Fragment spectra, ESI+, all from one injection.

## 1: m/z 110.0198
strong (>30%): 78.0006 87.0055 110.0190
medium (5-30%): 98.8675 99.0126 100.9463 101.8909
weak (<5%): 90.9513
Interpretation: Reads as magnesium adduct ion (MgC2H7O2Na+). This scan alone may not settle the call. (p = 0.75). RT 6.6 min.

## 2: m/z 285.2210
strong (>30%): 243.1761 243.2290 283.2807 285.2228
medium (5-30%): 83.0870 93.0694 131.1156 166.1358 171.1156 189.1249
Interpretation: Best ion formula, uncertain: C20H29O+. RT 7.2 min.

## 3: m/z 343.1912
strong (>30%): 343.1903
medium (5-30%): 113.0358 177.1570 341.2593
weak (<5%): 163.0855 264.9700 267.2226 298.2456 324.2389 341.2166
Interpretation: Composition C16H32NaO4S+; not identified further. Another ion of the same compound would help confirm this. RT 7.1 min.

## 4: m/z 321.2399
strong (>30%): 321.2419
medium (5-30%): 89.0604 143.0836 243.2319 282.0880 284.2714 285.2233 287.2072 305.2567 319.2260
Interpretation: Composition C18H34NaO3+; not identified further. Another ion of the same compound would help confirm this. RT 6.6 min.

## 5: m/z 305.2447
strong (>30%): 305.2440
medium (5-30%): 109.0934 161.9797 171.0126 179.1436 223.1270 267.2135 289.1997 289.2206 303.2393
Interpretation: Best ion formula, uncertain: C18H34NaO2+. Another ion of the same compound would help confirm this. Some main peaks are unassigned, so the spectrum may be mixed. RT 6.7 min.

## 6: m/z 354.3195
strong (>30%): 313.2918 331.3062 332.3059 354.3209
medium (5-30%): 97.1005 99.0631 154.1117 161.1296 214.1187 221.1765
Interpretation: Small ions: 97.1005 C7H13+. RT 7.1 min.

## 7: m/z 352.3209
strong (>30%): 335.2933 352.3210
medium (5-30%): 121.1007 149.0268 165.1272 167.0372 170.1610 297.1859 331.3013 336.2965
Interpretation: Best ion formula, uncertain: C22H42NO2+. RT 6.9 min.

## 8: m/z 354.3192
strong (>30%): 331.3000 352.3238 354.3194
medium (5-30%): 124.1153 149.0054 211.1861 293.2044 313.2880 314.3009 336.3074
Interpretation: Losses from the precursor: H2O to 336.3074. RT 7.0 min.

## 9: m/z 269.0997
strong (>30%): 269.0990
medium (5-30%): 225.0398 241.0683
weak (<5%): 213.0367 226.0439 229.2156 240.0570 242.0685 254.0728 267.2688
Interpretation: [M+H]+ of C17H16OS; a weak lead is 2,4-Diethyl-thioxanthen-9-one, CCc1cc(CC)c2sc3ccccc3c(=O)c2c1 or something close to it. (p = 0.58). RT 6.8 min.
Possible structures for C17H16OS [M+H]+ (probability): 0.31 2,4-Diethyl-thioxanthen-9-one, CCc1cc(CC)c2sc3ccccc3c(=O)c2c1; 0.08 3,4-diethylthioxanthen-9-one, CCc1ccc2c(=O)c3ccccc3sc2c1CC; 0.06 1,4-diethylthioxanthen-9-one, CCc1ccc(CC)c2c(=O)c3ccccc3sc12; 0.04 1,2-diethylthioxanthen-9-one, CCc1ccc2sc3ccccc3c(=O)c2c1CC; 0.04 2,3-diethylthioxanthen-9-one, CCc1cc2sc3ccccc3c(=O)c2cc1CC; 0.47 other
Peak formulas, by exact mass: m/z 269.0990 C17H17OS+ precursor; m/z 241.0683 C15H13OS+ loss of C2H4; m/z 213.0367 C13H9OS+ loss of C4H8

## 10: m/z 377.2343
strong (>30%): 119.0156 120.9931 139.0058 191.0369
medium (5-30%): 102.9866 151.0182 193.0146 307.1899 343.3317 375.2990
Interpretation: C19H37O5S+; most likely C19H36O5S as [M+H]+. No structure assigned. (p = 0.71). RT 6.9 min.
Peak formulas, by exact mass: m/z 191.0369 C7H11O4S+; m/z 139.0058 C3H7O4S+; m/z 119.0156 C4H7O2S+

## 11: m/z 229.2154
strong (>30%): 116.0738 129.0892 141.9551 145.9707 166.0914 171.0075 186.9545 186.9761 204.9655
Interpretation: Composition C14H29O2+; not identified further. This scan alone may not settle the call. RT 7.0 min.

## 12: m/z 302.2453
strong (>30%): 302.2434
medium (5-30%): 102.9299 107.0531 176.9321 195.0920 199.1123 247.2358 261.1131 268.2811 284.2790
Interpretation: Composition C18H33NNaO+; not identified further. Another ion of the same compound would help confirm this. Some main peaks are unassigned, so the spectrum may be mixed. RT 6.9 min.

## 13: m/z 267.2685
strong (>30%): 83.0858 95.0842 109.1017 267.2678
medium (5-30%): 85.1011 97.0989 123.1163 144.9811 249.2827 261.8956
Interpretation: C18H35O+; most likely C18H34O as [M+H]+. No structure assigned. RT 7.1 min.

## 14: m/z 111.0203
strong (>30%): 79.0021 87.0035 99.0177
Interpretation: Best ion formula, uncertain: C2H8O3P+. This scan alone may not settle the call. Some main peaks are unassigned, so the spectrum may be mixed. RT 6.8 min.

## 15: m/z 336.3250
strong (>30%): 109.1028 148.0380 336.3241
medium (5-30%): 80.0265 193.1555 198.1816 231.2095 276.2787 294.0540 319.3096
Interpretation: Best ion formula, uncertain: C22H42NO+. This scan alone may not settle the call. Some main peaks are unassigned, so the spectrum may be mixed. RT 6.7 min.

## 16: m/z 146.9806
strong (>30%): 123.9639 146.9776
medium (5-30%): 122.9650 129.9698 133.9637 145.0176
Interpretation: Likely inorganic or metal-containing ion. This scan alone may not settle the call. (p = 0.71). RT 6.8 min.

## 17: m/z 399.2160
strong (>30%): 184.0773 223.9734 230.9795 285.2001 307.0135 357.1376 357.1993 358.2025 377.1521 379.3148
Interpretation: Best ion formula, uncertain: C19H36NaO5S+. Another ion of the same compound would help confirm this. Some main peaks are unassigned, so the spectrum may be mixed. RT 6.9 min.

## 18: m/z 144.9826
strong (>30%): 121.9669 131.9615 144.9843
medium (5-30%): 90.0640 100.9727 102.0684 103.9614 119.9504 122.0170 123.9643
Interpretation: Likely inorganic or metal-containing ion. This scan alone may not settle the call. (p = 0.77). RT 7.0 min.

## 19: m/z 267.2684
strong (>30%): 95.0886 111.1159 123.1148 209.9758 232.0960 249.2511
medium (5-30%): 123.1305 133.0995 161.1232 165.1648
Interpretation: Composition C18H35O+; not identified further. Some main peaks are unassigned, so the spectrum may be mixed. RT 7.1 min.

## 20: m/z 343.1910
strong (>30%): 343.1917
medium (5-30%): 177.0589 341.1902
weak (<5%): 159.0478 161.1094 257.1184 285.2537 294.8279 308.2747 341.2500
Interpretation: C16H32NaO4S+; most likely C16H32O4S as [M+Na]+. No structure assigned. Another ion of the same compound would help confirm this. (p = 0.86). RT 7.1 min.
Peak formulas, by exact mass: m/z 343.1917 C16H32NaO4S+ precursor; m/z 257.1184 C11H22NaO3S+ loss of C5H10O; m/z 177.0589 C7H13O3S+; m/z 159.0478 C7H11O2S+

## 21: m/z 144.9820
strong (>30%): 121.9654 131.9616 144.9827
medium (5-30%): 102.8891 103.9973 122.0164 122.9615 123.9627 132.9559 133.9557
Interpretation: Likely inorganic or metal-containing ion. (p = 0.80). RT 7.1 min.

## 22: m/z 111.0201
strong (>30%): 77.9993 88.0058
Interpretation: Best ion formula, uncertain: C2H8O3P+. This scan alone may not settle the call. RT 7.0 min.

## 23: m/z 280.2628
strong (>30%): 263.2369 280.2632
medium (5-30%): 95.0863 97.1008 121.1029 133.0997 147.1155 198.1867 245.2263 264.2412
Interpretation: A weak lead: FA 18:2 amide, C18H33NO, [M+H]+. RT 6.8 min.

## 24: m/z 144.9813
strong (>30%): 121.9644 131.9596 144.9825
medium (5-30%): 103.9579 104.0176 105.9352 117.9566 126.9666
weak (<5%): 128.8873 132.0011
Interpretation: Likely inorganic or metal-containing ion. (p = 0.80). RT 7.0 min.

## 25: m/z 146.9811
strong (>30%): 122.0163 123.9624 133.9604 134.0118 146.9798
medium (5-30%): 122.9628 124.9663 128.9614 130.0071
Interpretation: Likely inorganic or metal-containing ion. This scan alone may not settle the call. (p = 0.53). RT 6.7 min.

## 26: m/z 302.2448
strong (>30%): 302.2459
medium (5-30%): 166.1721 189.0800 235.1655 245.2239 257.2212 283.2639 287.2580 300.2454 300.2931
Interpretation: Composition C18H33NNaO+; not identified further. Another ion of the same compound would help confirm this. RT 6.8 min.

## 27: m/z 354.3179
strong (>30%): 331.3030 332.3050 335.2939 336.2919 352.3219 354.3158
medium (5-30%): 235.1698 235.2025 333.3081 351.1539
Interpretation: Unassigned. RT 6.9 min.

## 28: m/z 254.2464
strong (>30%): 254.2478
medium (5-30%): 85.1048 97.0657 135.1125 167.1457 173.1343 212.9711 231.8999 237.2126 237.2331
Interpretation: Best ion formula, uncertain: C16H32NO+. This scan alone may not settle the call. Some main peaks are unassigned, so the spectrum may be mixed. RT 6.6 min.

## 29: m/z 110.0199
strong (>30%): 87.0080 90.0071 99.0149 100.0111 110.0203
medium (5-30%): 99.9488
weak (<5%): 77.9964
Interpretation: Reads as magnesium adduct ion (MgC2H7O2Na+). This scan alone may not settle the call. (p = 0.75). RT 6.6 min.

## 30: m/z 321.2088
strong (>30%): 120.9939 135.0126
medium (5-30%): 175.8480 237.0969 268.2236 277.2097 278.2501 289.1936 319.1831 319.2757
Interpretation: Best ion formula, uncertain: C16H33O4S+. This scan alone may not settle the call. Some main peaks are unassigned, so the spectrum may be mixed. RT 7.1 min.

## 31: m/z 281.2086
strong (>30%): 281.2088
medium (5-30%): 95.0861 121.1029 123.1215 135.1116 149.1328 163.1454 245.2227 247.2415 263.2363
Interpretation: Best ion formula, uncertain: C15H30NaO3+. Another ion of the same compound would help confirm this. RT 6.7 min.

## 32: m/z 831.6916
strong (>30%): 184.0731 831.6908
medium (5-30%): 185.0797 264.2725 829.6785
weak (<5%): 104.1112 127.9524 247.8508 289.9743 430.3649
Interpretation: Best ion formula, uncertain: C47H96N2O7P+. This scan alone may not settle the call. (p = 0.72). RT 7.1 min.
Peak formulas, by exact mass: m/z 831.6908 C47H96N2O7P+ precursor; m/z 185.0797 C9H13O4+; m/z 184.0731 C5H15NO4P+

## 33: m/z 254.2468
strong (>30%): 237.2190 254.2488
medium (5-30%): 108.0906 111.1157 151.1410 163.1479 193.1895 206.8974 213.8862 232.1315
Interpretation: Composition C16H32NO+; not identified further. This scan alone may not settle the call. RT 6.6 min.

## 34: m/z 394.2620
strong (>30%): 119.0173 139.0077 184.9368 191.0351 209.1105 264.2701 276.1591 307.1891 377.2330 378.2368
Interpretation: Best ion formula, uncertain: C19H40NO5S+. Another ion of the same compound would help confirm this. RT 6.9 min.

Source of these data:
Organism or sample type: Homo sapiens
Acquired on: maXis
Study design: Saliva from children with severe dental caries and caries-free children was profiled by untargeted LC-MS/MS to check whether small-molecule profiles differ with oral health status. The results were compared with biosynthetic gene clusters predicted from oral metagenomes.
Clinical group: severe dental caries
Material: saliva
Extract: methanol-water (4:1)
Method: C18 reverse phase, ESI positive, maXis
Dentition stage: Mixed
Dataset: Children Saliva
Keywords: Saliva Childhood Caries Health
